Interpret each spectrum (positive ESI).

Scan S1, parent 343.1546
strong (>30%): 105.034 [C7H5O+] 163.076 [C10H11O2+]
medium (5-30%): 60.045 106.037 164.079
weak (<5%): 58.066 80.948 89.060 90.977 109.101
ID: Tentatively Di(propylene glycol) dibenzoate, CC(COCC(C)OC(=O)c1ccccc1)OC(=O)c1ccccc1 (C20H22O5, [M+H]+). This scan alone may not settle the call. Retention 6.0 min.
Ranked candidates for C20H22O5 [M+H]+: Di(propylene glycol) dibenzoate, CC(COCC(C)OC(=O)c1ccccc1)OC(=O)c1ccccc1, p=0.52; 1-(1-benzoyloxypropoxy)propyl benzoate, CCC(OC(=O)c1ccccc1)OC(CC)OC(=O)c1ccccc1, p=0.14; 2-(2-benzoyloxypropoxy)propyl benzoate, CC(COC(=O)c1ccccc1)OCC(C)OC(=O)c1ccccc1, p=0.09; 3-(3-benzoyloxypropoxy)propyl benzoate, O=C(OCCCOCCCOC(=O)c1ccccc1)c1ccccc1, p=0.05; 2-(1-benzoyloxypropan-2-yloxy)propyl benzoate, CC(COC(=O)c1ccccc1)OC(C)COC(=O)c1ccccc1, p=0.04; something else, p=0.16

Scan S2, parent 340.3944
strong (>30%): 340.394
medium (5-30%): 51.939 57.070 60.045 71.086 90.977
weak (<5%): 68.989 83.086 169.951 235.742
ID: Low-mass fragments fit 83.086 C6H11+, 71.086 C5H11+, 60.045 C2H6NO+, 57.070 C4H9+. Retention 6.0 min.

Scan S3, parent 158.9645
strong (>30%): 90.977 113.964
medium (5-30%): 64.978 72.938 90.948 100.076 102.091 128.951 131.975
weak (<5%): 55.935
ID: Likely inorganic or metal-containing ion. Retention 5.8 min.

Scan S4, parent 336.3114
strong (>30%): 89.060 151.097 [C6H15O4+]
medium (5-30%): 107.070 [C4H11O3+] 133.086 152.100
weak (<5%): 57.070 80.948 90.063 90.977 158.964
ID: [M+NH4]+ of C18H38O4; probably Triethylene Glycol Monododecyl Ether, CCCCCCCCCCCCOCCOCCOCCO or a near isomer. Class: Organooxygen compounds. Retention 5.8 min.
Ranked candidates for C18H38O4 [M+NH4]+: Triethylene Glycol Monododecyl Ether, CCCCCCCCCCCCOCCOCCOCCO, p=0.78; 2-[2-(2-dodecan-2-yloxyethoxy)ethoxy]ethanol, CCCCCCCCCCC(C)OCCOCCOCCO, p=0.05; 2-[2-(2-dodecan-3-yloxyethoxy)ethoxy]ethanol, CCCCCCCCCC(CC)OCCOCCOCCO, p=0.04; something else, p=0.13

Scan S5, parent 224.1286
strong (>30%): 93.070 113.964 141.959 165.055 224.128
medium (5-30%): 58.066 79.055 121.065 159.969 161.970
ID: The ion is C12H18NO3+. Retention 6.0 min.

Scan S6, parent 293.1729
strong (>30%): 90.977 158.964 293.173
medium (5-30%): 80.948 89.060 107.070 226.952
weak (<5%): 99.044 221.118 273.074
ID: Likely inorganic or metal-containing ion. Retention 5.9 min.

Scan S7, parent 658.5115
strong (>30%): 89.060 [C4H9O2+] 133.086 [C6H13O3+]
medium (5-30%): 59.050 [C3H7O+] 90.063 177.112 [C8H17O4+]
weak (<5%): 87.044 [C4H7O2+] 361.851 459.282 495.358 611.659
ID: C33H72NO11+; most likely C33H68O11 as [M+NH4]+. No structure assigned. This scan alone may not settle the call. Retention 6.0 min.
Ranked candidates for C33H68O11 [M+NH4]+: C13-Alcohol-10-ethoxylate, CCCCCCCCCCCCCOCCOCCOCCOCCOCCOCCOCCOCCOCCOCCO, p=0.16; something else, p=0.84

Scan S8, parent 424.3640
strong (>30%): 89.060 133.086 239.149 [C10H23O6+]
medium (5-30%): 151.097 [C6H15O4+] 177.112 240.153
weak (<5%): 90.063 90.977 134.089 195.123 [C8H19O5+]
ID: [M+NH4]+ of C22H46O6; probably Laureth-5, CCCCCCCCCCCCOCCOCCOCCOCCOCCO or a near isomer. Retention 5.8 min.
Ranked candidates for C22H46O6 [M+NH4]+: Laureth-5, CCCCCCCCCCCCOCCOCCOCCOCCOCCO, p=0.49; CCCCCCCCCCC(C)OCCOCCOCCOCCOCCO, p=0.17; CCCCCCCCCC(CC)OCCOCCOCCOCCOCCO, p=0.09; CCCCCCCC(CCCC)OCCOCCOCCOCCOCCO, p=0.04; something else, p=0.21

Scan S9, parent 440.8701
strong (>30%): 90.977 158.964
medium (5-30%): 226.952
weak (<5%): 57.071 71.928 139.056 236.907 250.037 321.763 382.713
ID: Likely inorganic or metal-containing ion. Retention 5.8 min.

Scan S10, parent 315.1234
strong (>30%): 149.060 [C9H9O2+ (*CCOC(=O)c1ccccc1)]
medium (5-30%): 105.034 [C7H5O+ benzoyl] 150.063
weak (<5%): 69.070 80.047 90.977 111.908 185.798 275.951 296.731
ID: Likely Diethylene glycol dibenzoate, O=C(OCCOCCOC(=O)c1ccccc1)c1ccccc1 (C18H18O5, [M+H]+). Retention 6.0 min.
Ranked candidates for C18H18O5 [M+H]+: Diethylene glycol dibenzoate, O=C(OCCOCCOC(=O)c1ccccc1)c1ccccc1, p=0.84; something else, p=0.16

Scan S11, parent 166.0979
strong (>30%): 84.960 124.087 [C6H10N3+ (loss of C2H2O)]
medium (5-30%): 59.061 [C2H7N2+] 83.061 [C4H7N2+ (loss of C4H5NO)] 102.970 107.049 [C7H7O+ (loss of CH5N3)] 120.081 125.071 [C6H9N2O+ (loss of C2H3N)] 125.986 166.098 [C8H12N3O+ precursor]
ID: C8H12N3O+; most likely C8H11N3O as [M+H]+. No structure assigned. Retention 6.0 min.

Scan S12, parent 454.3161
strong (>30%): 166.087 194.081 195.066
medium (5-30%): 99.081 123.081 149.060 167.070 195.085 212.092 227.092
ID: Low-mass fragments fit 167.070 C9H11O3+, 166.087 C9H12NO2+, 123.081 C8H11O+, 99.081 C6H11O+. Retention 5.8 min.

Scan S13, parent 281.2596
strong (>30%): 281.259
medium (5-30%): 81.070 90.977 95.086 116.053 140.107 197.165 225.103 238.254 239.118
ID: Tentative composition C17H33N2O+. This scan alone may not settle the call. Retention 5.8 min.

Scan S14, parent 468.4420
strong (>30%): 89.060 102.092 [C5H12NO+] 133.086 283.176 311.295 [C20H39O2+] 368.353 [C23H46NO2+] 468.442 [C29H58NO3+ precursor]
medium (5-30%): 62.061 [C2H8NO+] 328.321 [C20H42NO2+] 369.356
ID: Tentatively CCCCCCCCCCCCCCCCCC(=O)OCCN1C(C)(C)CC(O)CC1(C)C or a related isomer (C29H57NO3, [M+H]+). Class: Fatty Acyls. Retention 6.1 min.
Ranked candidates for C29H57NO3 [M+H]+: CCCCCCCCCCCCCCCCCC(=O)OCCN1C(C)(C)CC(O)CC1(C)C, p=0.39; something else, p=0.61

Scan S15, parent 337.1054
strong (>30%): 89.060 151.097 337.105 [C18H18NaO5+ precursor]
medium (5-30%): 57.070 [C4H9+] 69.070 [C5H9+] 71.086 [C5H11+] 83.086 [C6H11+] 85.101 [C6H13+] 91.893 133.086
ID: Likely Diethylene glycol dibenzoate, O=C(OCCOCCOC(=O)c1ccccc1)c1ccccc1 (C18H18O5, [M+Na]+). Another ion of the same compound would help confirm this. Retention 6.0 min.

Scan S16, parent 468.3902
strong (>30%): 89.060 133.086 283.176 [C12H27O7+]
medium (5-30%): 177.112 284.179
weak (<5%): 90.063 128.954 134.089 195.123 239.150
ID: C24H54NO7+; most likely C24H50O7 as [M+NH4]+. No structure assigned. Class: Organooxygen compounds. Retention 5.8 min.
Ranked candidates for C24H50O7 [M+NH4]+: Hexaethylene glycol monododecyl ether, CCCCCCCCCCCCOCCOCCOCCOCCOCCOCCO, p=0.38; CCCCCCCCCCC(C)OCCOCCOCCOCCOCCOCCO (in silico), p=0.05; something else, p=0.57

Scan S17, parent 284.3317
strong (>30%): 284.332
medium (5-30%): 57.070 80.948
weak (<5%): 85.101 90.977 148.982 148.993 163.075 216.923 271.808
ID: Low-mass fragments fit 85.101 C6H13+, 57.070 C4H9+. Retention 5.8 min.

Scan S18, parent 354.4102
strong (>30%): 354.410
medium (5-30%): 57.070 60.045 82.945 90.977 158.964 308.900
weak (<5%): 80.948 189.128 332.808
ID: Tentative composition C24H52N+. This scan alone may not settle the call. Retention 6.1 min.

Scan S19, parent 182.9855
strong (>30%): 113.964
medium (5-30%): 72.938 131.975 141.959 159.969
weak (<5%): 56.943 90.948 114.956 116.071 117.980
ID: Likely inorganic or metal-containing ion. Retention 5.8 min.

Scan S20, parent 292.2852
strong (>30%): 89.060 107.070 [C4H11O3+]
medium (5-30%): 90.977 108.074
weak (<5%): 51.043 57.070 72.911 92.961 97.120 108.904
ID: Tentatively 2-(2-dodecoxyethoxy)ethanol, CCCCCCCCCCCCOCCOCCO or a related isomer (C16H34O3, [M+NH4]+). Retention 5.9 min.
Ranked candidates for C16H34O3 [M+NH4]+: 2-(2-dodecoxyethoxy)ethanol, CCCCCCCCCCCCOCCOCCO, p=0.60; something else, p=0.40

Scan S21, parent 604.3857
strong (>30%): 87.044 [C4H7O2+] 177.128 [C12H17O+ (*Cc1cc(C)c(O)c(C(C)(C)C)c1)] 207.102 [C12H15O3+] 263.165 [C16H23O3+ (*CCOC(=O)CCc1cc(C)c(O)c(C(C)(C)C)c1)]
medium (5-30%): 121.065 [C8H9O+] 163.076 [C10H11O2+] 178.131 208.105 219.138 [C14H19O2+ (*C(=O)CCc1cc(C)c(O)c(C(C)(C)C)c1)] 264.168
ID: Likely Cc1cc(CCC(=O)OCCOCCOCCOC(=O)CCc2cc(C)c(O)c(C(C)(C)C)c2)cc(C(C)(C)C)c1O (C34H50O8, [M+NH4]+). Retention 6.0 min.
Ranked candidates for C34H50O8 [M+NH4]+: Cc1cc(CCC(=O)OCCOCCOCCOC(=O)CCc2cc(C)c(O)c(C(C)(C)C)c2)cc(C(C)(C)C)c1O, p=0.85; something else, p=0.15

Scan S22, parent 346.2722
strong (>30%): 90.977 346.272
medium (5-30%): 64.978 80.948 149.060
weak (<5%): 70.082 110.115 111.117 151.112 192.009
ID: The ion is C20H37NNaO2+. Another ion of the same compound would help confirm this. Retention 5.8 min.

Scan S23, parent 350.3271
strong (>30%): 57.070 [C4H9+] 71.086 [C5H11+] 89.060 151.097 [C6H15O4+]
medium (5-30%): 85.101 [C6H13+] 107.070 [C4H11O3+] 133.086 152.100 333.300 [C19H41O4+ (loss of NH3)]
weak (<5%): 90.063
ID: Tentatively 2-[2-(2-tridecoxyethoxy)ethoxy]ethanol, CCCCCCCCCCCCCOCCOCCOCCO or a related isomer (C19H40O4, [M+NH4]+). Class: Organooxygen compounds. Retention 6.1 min.
Ranked candidates for C19H40O4 [M+NH4]+: 2-[2-(2-tridecoxyethoxy)ethoxy]ethanol, CCCCCCCCCCCCCOCCOCCOCCO, p=0.59; 2-[2-[2-(11-methyldodecoxy)ethoxy]ethoxy]ethanol, CC(C)CCCCCCCCCCOCCOCCOCCO, p=0.07; something else, p=0.34

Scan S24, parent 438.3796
strong (>30%): 89.060 133.086 239.149 [C10H23O6+]
medium (5-30%): 151.097 [C6H15O4+] 177.112 240.153
weak (<5%): 57.070 [C4H9+] 71.086 [C5H11+] 90.063 134.089
ID: C23H52NO6+; most likely C23H48O6 as [M+NH4]+. No structure assigned. Retention 6.1 min.
Ranked candidates for C23H48O6 [M+NH4]+: 2-[2-[2-[2-(2-tridecoxyethoxy)ethoxy]ethoxy]ethoxy]ethanol, CCCCCCCCCCCCCOCCOCCOCCOCCOCCO, p=0.20; CCCCCCCCCCCC(C)OCCOCCOCCOCCOCCO (in silico), p=0.11; something else, p=0.69

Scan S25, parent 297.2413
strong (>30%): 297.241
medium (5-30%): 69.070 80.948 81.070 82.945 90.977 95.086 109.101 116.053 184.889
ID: Tentative composition C16H34NaO3+. Another ion of the same compound would help confirm this. Retention 5.9 min.

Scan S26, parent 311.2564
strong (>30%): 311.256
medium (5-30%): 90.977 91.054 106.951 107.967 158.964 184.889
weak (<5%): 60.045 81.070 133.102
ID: The ion is C17H36NaO3+. Another ion of the same compound would help confirm this. Retention 6.1 min.

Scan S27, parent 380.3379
strong (>30%): 89.060 133.086 195.123 [C8H19O5+]
medium (5-30%): 57.070 [C4H9+] 71.086 [C5H11+] 85.101 [C6H13+] 90.977 107.967 151.097 [C6H15O4+] 177.112
ID: Tentatively 3,6,9,12-Tetraoxatetracosan-1-ol, CCCCCCCCCCCCOCCOCCOCCOCCO or a related isomer (C20H42O5, [M+NH4]+). Retention 6.0 min.
Ranked candidates for C20H42O5 [M+NH4]+: 3,6,9,12-Tetraoxatetracosan-1-ol, CCCCCCCCCCCCOCCOCCOCCOCCO, p=0.68; 2-[2-[2-(2-dodecan-2-yloxyethoxy)ethoxy]ethoxy]ethanol, CCCCCCCCCCC(C)OCCOCCOCCOCCO, p=0.09; 2-[2-[2-(2-dodecan-3-yloxyethoxy)ethoxy]ethoxy]ethanol, CCCCCCCCCC(CC)OCCOCCOCCOCCO, p=0.06; something else, p=0.17

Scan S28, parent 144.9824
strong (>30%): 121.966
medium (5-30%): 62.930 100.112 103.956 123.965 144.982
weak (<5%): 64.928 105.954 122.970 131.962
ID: Likely inorganic or metal-containing ion. Retention 6.1 min.

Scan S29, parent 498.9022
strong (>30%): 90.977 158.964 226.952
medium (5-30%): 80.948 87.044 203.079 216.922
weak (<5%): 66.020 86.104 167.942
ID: Reads as salt cluster ion (C7H3O10F6Na6+). Retention 6.0 min.

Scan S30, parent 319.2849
strong (>30%): 89.060 151.097 [C6H15O4+]
medium (5-30%): 90.063 107.071 [C4H11O3+] 133.086 152.100 184.889
weak (<5%): 57.071 71.086 121.092
ID: [M+H]+ of C18H38O4; probably Triethylene Glycol Monododecyl Ether, CCCCCCCCCCCCOCCOCCOCCO or a near isomer. Retention 5.8 min.
Ranked candidates for C18H38O4 [M+H]+: Triethylene Glycol Monododecyl Ether, CCCCCCCCCCCCOCCOCCOCCO, p=0.79; something else, p=0.21

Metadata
Organism: Mus musculus
Instrument: Q Exactive
Preparation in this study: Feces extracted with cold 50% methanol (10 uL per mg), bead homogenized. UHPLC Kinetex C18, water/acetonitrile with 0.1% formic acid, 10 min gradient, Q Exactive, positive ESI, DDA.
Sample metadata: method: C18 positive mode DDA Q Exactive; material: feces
Data set: Maternal Infant Mouse Antibiotics
